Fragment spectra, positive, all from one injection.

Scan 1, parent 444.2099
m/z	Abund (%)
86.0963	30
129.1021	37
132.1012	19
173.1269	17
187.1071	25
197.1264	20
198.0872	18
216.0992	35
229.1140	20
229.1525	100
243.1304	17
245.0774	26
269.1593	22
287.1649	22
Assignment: Low-mass fragments fit 129.1021 C6H13N2O+, 86.0963 C5H12N+. Retention time: 173 s.

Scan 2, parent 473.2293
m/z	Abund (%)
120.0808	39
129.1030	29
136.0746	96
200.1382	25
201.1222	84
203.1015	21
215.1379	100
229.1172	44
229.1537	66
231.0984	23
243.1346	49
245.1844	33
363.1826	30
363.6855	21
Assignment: Low-mass fragments fit 120.0808 C8H10N+. Possible markers: 120.0808 (phenylalanine immonium). Retention time: 211 s.

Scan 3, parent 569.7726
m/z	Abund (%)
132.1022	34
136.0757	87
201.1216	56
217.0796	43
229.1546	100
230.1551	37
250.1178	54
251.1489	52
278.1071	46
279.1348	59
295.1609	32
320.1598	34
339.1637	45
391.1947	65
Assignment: Low-mass fragments fit 136.0757 C8H10NO+. Possible markers: 136.0757 (tyrosine immonium). Retention time: 213 s.

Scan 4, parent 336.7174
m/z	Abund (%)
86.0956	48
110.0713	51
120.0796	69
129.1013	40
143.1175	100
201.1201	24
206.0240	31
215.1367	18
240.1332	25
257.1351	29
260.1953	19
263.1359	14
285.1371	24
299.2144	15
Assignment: Low-mass fragments fit 120.0796 C8H10N+, 86.0956 C5H12N+. Possible markers: 120.0796 (phenylalanine immonium), 86.0956 (leucine or isoleucine immonium). Retention time: 224 s.

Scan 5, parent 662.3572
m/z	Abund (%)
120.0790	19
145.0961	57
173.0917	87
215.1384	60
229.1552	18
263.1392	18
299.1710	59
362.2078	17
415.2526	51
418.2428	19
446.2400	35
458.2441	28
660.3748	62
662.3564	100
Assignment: Low-mass fragments fit 173.0917 C7H13N2O3+, 145.0961 C6H13N2O2+. Retention time: 239 s.

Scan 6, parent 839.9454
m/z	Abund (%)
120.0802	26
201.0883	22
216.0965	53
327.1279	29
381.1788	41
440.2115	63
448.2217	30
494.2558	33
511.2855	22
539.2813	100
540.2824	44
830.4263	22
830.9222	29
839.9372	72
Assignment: Low-mass fragments fit 120.0802 C8H10N+. Possible markers: 120.0802 (phenylalanine immonium). Retention time: 283 s.

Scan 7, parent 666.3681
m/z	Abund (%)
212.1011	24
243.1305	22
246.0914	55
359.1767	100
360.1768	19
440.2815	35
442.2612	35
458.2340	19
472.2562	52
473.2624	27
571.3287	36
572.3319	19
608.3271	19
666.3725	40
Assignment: No confident match or formula. Retention time: 290 s.

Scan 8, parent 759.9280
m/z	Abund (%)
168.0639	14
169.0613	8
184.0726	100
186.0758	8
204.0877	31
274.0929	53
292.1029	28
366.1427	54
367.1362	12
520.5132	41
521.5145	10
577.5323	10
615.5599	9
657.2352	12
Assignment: No confident match or formula. Retention time: 378 s.

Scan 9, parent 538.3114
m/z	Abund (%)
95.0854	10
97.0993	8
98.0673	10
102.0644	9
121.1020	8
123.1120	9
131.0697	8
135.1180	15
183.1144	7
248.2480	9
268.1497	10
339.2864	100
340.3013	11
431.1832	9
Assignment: Tentative composition C25H49NO9P+. Class: Glycerophospholipids. Retention time: 406 s.
Peak formulas, by exact mass: 339.2864 C21H39O3+ | 183.1144 C7H20O3P+ | 131.0697 C6H11O3+ | 95.0854 C7H11+

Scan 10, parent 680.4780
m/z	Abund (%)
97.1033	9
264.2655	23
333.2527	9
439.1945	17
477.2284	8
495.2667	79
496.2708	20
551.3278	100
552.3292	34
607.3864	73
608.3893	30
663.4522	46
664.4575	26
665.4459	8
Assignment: [M+NH4]+ of C42H63O4P, probably Tris(2,4-di-tert-butylphenyl)phosphate, CC(C)(C)c1ccc(OP(=O)(Oc2ccc(C(C)(C)C)cc2C(C)(C)C)Oc2ccc(C(C)(C)C)cc2C(C)(C)C)c(C(C)(C)C)c1. Class: Organic phosphoric acids and derivatives. This scan alone may not settle the call. Retention time: 443 s.
Ranked candidates for C42H63O4P [M+NH4]+: Tris(2,4-di-tert-butylphenyl)phosphate, CC(C)(C)c1ccc(OP(=O)(Oc2ccc(C(C)(C)C)cc2C(C)(C)C)Oc2ccc(C(C)(C)C)cc2C(C)(C)C)c(C(C)(C)C)c1, p=0.75 | something else, p=0.25
Peak formulas, by exact mass: 664.4575 C42H65O4P+• | 663.4522 C42H64O4P+ (loss of NH3) | 607.3864 C38H56O4P+ (loss of C4H11N) | 551.3278 C34H48O4P+ | 333.2527 C18H38O3P+

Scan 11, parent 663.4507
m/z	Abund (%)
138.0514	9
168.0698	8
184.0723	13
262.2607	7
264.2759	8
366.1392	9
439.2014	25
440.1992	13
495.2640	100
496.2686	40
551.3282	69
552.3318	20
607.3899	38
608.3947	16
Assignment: [M+H]+ of C42H63O4P; probably Tris(2,4-di-tert-butylphenyl)phosphate, CC(C)(C)c1ccc(OP(=O)(Oc2ccc(C(C)(C)C)cc2C(C)(C)C)Oc2ccc(C(C)(C)C)cc2C(C)(C)C)c(C(C)(C)C)c1 or a near isomer. Class: Organic phosphoric acids and derivatives. Retention time: 455 s.
Ranked candidates for C42H63O4P [M+H]+: Tris(2,4-di-tert-butylphenyl)phosphate, CC(C)(C)c1ccc(OP(=O)(Oc2ccc(C(C)(C)C)cc2C(C)(C)C)Oc2ccc(C(C)(C)C)cc2C(C)(C)C)c(C(C)(C)C)c1, p=0.39 | something else, p=0.61
Peak formulas, by exact mass: 607.3899 C38H56O4P+ (loss of C4H8) | 551.3282 C34H48O4P+ | 495.2640 C30H40O4P+ | 439.2014 C26H32O4P+

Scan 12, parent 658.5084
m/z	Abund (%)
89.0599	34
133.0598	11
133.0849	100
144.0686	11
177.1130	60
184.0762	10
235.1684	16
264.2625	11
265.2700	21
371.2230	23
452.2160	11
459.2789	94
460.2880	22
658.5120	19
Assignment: C33H72NO11+; most likely C33H68O11 as [M+NH4]+. No structure assigned. Retention time: 469 s.
Ranked candidates for C33H68O11 [M+NH4]+: C13-Alcohol-10-ethoxylate, CCCCCCCCCCCCCOCCOCCOCCOCCOCCOCCOCCOCCOCCOCCO, p=0.10 | something else, p=0.90
Peak formulas, by exact mass: 658.5120 precursor | 459.2789 C20H43O11+ | 235.1684 C15H23O2+ | 133.0849 C6H13O3+ | 89.0599 C4H9O2+

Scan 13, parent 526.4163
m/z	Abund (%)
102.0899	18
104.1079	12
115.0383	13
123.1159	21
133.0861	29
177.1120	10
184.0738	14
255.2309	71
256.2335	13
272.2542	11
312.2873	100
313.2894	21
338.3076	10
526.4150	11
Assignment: Low-mass fragments fit 133.0861 C6H13O3+, 123.1159 C9H15+, 115.0383 C5H7O3+. Possible markers: 133.0861 (polyethylene glycol unit). Retention time: 475 s.

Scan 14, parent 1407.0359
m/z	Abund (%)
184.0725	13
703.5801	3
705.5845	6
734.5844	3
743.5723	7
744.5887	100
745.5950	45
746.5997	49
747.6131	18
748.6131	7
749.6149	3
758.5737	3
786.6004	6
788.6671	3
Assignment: Tentative composition C78H146N5O12P2+. This ion alone may not settle the call. Much of the strong signal is not assigned to this ion. Retention time: 533 s.

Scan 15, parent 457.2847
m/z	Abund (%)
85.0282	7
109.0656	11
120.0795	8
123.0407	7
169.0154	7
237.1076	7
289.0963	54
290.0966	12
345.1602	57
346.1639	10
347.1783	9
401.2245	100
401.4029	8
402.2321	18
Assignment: Tentative composition C28H42O3P+. This scan alone may not settle the call. Retention time: 557 s.

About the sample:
Sample origin: Homo sapiens
Instrument: maXis
Study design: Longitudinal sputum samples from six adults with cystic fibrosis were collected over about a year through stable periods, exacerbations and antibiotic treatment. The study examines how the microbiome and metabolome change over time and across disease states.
Clinical group: cystic fibrosis
Method: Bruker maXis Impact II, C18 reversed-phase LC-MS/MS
Material: sputum
Extract: ethyl acetate and methanol
Title: Longitudinal CF Sputum Samples
Tags: Cystic Fibrosis
Accession: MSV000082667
